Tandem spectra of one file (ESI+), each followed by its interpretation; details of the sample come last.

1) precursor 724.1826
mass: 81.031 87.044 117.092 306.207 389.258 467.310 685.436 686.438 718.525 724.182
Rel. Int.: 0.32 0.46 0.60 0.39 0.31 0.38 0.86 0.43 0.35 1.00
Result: Fragments with one fitting formula: 87.044 C4H7O2+. Eluted at 648 s.

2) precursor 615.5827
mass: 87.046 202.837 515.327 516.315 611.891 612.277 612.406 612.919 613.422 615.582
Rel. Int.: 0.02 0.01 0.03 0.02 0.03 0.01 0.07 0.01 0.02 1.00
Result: Tentative composition C38H76N2NaO2+. This ion alone may not settle the call. Eluted at 648 s.

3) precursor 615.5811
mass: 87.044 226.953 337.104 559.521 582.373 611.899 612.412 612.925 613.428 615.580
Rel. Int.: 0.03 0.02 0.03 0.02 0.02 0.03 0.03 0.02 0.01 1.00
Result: Tentative composition C38H76N2NaO2+. This ion alone may not settle the call. Eluted at 649 s.

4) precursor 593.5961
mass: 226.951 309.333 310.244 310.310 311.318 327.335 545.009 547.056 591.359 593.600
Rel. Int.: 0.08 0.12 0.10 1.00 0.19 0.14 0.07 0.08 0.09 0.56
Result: C38H77N2O2+; most likely C38H76N2O2 as [M+H]+. No structure assigned. (p = 0.75). Eluted at 649 s.
Candidates for C38H76N2O2 [M+H]+, with the chance of each: CCCCCCCCCCCCCCCCCC(=O)NCCNC(=O)CCCCCCCCCCCCCCCCC 43%; CC(C)CCCCCCCCCCCCCCC(=O)NCCNC(=O)CCCCCCCCCCCCCCC(C)C 11%; not listed 46%
Fragment ions: 593.600 C38H77N2O2+ (precursor); 327.335 C20H43N2O+; 310.310 C20H40NO+

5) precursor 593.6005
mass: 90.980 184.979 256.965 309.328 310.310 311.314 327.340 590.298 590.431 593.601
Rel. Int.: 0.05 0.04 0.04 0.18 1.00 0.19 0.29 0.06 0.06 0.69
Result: [M+H]+ of C38H76N2O2; a weak lead is CCCCCCCCCCCCCCCCCC(=O)NCCNC(=O)CCCCCCCCCCCCCCCCC or something close to it. This scan alone may not settle the call. (p = 0.66). Eluted at 651 s.
Candidates for C38H76N2O2 [M+H]+, with the chance of each: CCCCCCCCCCCCCCCCCC(=O)NCCNC(=O)CCCCCCCCCCCCCCCCC 66%; CC(C)CCCCCCCCCCCCCCC(=O)NCCNC(=O)CCCCCCCCCCCCCCC(C)C 6%; not listed 28%
Fragment ions: 593.601 C38H77N2O2+ (precursor); 310.310 C20H40NO+

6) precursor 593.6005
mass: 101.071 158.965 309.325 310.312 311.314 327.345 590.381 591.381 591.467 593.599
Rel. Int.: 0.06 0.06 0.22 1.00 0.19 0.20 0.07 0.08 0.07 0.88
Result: Composition C38H77N2O2+; not identified further. This scan alone may not settle the call. Eluted at 651 s.

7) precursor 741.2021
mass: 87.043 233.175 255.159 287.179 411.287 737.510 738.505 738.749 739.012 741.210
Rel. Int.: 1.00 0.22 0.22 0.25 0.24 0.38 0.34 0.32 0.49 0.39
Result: Tentative composition C36H37O17+. Some main peaks are unassigned, so the spectrum may be mixed. Eluted at 657 s.

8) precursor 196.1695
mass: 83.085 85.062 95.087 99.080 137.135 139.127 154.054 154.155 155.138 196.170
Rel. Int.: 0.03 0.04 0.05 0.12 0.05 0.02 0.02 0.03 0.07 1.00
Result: Composition C12H22NO+; not identified further. This scan alone may not settle the call. Eluted at 662 s.

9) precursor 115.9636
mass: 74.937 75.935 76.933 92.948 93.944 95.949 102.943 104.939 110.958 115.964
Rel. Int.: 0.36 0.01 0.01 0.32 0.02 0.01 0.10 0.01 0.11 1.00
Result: Likely inorganic or metal-containing ion. (p = 0.80). Eluted at 664 s.

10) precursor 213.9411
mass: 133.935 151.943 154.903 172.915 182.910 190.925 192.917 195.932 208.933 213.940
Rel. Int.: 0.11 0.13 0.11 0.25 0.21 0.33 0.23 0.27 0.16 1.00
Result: Likely inorganic or metal-containing ion. (p = 0.65). Eluted at 664 s.

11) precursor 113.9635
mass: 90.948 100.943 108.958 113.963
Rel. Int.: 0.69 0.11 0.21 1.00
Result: Likely inorganic or metal-containing ion. (p = 0.80). Eluted at 667 s.

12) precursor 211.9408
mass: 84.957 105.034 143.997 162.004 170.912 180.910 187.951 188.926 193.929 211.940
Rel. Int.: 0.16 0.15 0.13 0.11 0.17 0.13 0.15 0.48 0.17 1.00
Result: Likely inorganic or metal-containing ion. (p = 0.65). Eluted at 667 s.

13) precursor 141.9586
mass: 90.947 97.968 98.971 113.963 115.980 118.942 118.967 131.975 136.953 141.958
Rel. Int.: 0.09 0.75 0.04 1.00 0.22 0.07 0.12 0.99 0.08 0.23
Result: Likely inorganic or metal-containing ion. (p = 0.80). Eluted at 667 s.

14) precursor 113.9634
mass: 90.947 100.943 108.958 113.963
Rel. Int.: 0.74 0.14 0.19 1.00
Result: Reads as iron adduct ion (FeC2H4NO+). This scan alone may not settle the call. (p = 0.95). Eluted at 668 s.

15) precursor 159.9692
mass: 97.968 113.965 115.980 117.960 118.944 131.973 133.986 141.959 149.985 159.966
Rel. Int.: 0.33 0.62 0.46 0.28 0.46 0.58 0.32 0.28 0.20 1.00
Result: Likely inorganic or metal-containing ion. (p = 0.80). Eluted at 668 s.

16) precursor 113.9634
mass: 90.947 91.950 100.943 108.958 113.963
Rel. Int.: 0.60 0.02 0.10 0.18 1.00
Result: Likely inorganic or metal-containing ion. (p = 0.80). Eluted at 668 s.

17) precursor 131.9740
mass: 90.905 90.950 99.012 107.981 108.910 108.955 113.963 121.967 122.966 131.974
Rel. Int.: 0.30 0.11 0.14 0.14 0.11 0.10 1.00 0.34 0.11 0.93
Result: Likely inorganic or metal-containing ion. (p = 0.80). Eluted at 669 s.

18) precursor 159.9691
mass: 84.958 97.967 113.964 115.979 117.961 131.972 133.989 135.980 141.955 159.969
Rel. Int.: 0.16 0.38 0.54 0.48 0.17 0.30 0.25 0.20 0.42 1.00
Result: Likely inorganic or metal-containing ion. (p = 0.65). Eluted at 669 s.

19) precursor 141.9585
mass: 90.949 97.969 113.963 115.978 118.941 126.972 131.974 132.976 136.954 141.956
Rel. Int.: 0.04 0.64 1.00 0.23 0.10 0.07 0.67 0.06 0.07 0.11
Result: Likely inorganic or metal-containing ion. (p = 0.80). Eluted at 669 s.

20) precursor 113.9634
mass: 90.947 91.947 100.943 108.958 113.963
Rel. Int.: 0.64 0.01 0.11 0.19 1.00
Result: Likely inorganic or metal-containing ion. (p = 0.80). Eluted at 669 s.

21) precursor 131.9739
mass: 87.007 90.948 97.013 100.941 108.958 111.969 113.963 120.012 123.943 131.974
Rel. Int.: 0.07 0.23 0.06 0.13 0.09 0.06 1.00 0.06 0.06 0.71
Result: Likely inorganic or metal-containing ion. (p = 0.80). Eluted at 669 s.

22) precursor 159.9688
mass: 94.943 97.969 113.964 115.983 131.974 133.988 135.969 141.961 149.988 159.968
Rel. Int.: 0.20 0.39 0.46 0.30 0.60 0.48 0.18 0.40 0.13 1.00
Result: Likely inorganic or metal-containing ion. (p = 0.80). Eluted at 670 s.

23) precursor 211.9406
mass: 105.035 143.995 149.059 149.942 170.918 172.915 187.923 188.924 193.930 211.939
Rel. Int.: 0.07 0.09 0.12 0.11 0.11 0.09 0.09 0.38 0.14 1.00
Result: Likely inorganic or metal-containing ion. (p = 0.65). Eluted at 670 s.

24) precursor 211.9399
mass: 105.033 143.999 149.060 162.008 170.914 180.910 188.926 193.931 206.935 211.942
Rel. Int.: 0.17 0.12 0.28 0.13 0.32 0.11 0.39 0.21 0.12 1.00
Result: Tentative composition C3H3NO6PS+. This scan alone may not settle the call. Eluted at 670 s.

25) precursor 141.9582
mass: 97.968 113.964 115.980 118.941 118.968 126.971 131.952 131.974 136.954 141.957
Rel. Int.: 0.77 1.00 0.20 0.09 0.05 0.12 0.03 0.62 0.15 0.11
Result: Likely inorganic or metal-containing ion. (p = 0.80). Eluted at 671 s.

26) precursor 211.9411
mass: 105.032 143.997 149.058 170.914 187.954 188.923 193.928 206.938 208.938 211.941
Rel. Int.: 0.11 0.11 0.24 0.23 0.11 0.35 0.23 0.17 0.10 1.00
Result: Likely inorganic or metal-containing ion. (p = 0.65). Eluted at 671 s.

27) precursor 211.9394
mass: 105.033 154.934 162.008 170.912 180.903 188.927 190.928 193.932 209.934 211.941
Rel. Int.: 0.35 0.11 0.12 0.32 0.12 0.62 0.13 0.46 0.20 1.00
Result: Likely inorganic or metal-containing ion. (p = 0.65). Eluted at 672 s.

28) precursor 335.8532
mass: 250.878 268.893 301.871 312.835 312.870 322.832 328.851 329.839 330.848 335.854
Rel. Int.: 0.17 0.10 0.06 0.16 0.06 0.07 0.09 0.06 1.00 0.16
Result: Likely inorganic or metal-containing ion. (p = 0.65). Eluted at 677 s.

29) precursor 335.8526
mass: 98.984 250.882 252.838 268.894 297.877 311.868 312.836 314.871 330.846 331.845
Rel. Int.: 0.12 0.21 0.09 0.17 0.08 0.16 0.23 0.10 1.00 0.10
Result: Likely inorganic or metal-containing ion. (p = 0.65). Eluted at 678 s.

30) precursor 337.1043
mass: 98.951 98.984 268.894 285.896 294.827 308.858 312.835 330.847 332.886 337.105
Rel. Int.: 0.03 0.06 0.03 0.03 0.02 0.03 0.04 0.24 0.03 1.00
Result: Tentative composition C18H18NaO5+. This ion alone may not settle the call. Eluted at 681 s.

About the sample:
Source: Homo sapiens
Mass spectrometer: maXis
Study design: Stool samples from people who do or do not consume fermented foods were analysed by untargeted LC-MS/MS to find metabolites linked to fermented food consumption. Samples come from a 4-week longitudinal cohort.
Material: feces
Study: Danone fermentation study
Keywords: fecal, fermentation, fermented foods
Accession: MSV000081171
